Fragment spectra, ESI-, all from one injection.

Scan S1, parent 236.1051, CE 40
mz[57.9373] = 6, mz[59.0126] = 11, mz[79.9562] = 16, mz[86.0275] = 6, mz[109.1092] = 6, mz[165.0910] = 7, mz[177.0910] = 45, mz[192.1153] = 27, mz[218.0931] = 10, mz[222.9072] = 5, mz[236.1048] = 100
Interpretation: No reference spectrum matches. Formula: undetermined. Losses from the precursor: H2O to 218.0931, CO2 to 192.1153. RT = 12.5 min

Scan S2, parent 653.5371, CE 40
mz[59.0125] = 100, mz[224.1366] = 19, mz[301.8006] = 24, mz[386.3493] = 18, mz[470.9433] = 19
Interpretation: Ion formula probably C39H73O7-. A better scan would help confirm this. RT = 12.5 min

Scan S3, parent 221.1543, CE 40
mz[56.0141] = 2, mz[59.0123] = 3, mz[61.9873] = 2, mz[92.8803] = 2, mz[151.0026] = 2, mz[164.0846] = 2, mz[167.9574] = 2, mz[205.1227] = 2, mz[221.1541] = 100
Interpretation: Ion formula probably C14H21O2-. A better scan would help confirm this. RT = 12.5 min

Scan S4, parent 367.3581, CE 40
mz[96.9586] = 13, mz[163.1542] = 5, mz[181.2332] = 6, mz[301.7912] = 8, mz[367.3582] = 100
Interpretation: Ion formula probably C24H47O2-. The spectrum may be mixed. RT = 12.5 min

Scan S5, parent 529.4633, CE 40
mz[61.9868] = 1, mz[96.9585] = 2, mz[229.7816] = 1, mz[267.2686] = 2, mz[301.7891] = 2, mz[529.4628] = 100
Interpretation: Composition C35H61O3-; not identified further. RT = 12.5 min

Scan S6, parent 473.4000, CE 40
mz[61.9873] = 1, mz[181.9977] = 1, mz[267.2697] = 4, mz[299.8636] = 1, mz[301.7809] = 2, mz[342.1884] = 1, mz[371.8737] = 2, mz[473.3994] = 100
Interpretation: Ion formula probably C31H53O3-. A better scan would help confirm this. RT = 12.5 min

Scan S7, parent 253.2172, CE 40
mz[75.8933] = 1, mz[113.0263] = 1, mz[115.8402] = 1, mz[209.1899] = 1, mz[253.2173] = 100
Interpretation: Ion C16H29O2-, likely [M-H]- of C16H30O2; structure open. RT = 12.5 min

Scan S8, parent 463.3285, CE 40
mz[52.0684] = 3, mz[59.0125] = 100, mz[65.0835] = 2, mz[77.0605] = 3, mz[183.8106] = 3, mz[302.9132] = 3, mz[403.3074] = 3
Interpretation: Ion formula probably C24H47O8-. RT = 12.5 min

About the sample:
Species: Homo sapiens; Rickettsia parkeri
Instrument: Thermo Q Exactive HF hybrid Orbitrap
Run details: material: A549 cells; time: 4 days; strain: A549; treatment: Rickettsia parkeri infection
Study: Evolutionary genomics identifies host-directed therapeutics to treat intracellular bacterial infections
